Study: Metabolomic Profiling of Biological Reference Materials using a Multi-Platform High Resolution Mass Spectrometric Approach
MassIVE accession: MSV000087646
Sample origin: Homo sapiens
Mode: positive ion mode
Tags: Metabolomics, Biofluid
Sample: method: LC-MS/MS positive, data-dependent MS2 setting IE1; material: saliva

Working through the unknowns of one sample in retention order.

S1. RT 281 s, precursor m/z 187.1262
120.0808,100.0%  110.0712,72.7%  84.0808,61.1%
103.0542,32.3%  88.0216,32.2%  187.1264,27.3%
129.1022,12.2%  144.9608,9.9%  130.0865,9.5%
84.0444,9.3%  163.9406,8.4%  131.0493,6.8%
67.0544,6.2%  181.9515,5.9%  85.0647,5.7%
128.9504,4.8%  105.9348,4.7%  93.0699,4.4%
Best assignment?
Ion formula probably C9H19N2S+. This scan alone may not settle the call. Some main peaks are unassigned, so the spectrum may be mixed.

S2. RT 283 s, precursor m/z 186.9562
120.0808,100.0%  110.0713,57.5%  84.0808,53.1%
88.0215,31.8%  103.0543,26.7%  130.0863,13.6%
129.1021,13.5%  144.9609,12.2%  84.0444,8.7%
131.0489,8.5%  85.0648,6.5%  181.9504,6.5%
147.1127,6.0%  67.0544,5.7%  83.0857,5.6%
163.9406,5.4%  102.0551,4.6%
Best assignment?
Reads as inorganic or metal-containing ion. This scan alone may not settle the call. Estimated probability 0.78.

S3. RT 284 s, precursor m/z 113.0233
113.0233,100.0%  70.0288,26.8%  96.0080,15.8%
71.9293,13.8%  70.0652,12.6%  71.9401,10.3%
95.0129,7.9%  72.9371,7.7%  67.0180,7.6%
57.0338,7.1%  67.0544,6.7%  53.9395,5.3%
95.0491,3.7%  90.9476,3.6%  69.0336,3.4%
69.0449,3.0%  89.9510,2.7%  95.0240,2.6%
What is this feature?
Mass differences fit H2O to 95.0129, CO2 to 69.0336, CH2O2 to 67.0180. Fragments with one fitting formula: 95.0129 C5H3O2+, 69.0336 C4H5O+, 67.0180 C4H3O+, 57.0338 C3H5O+.
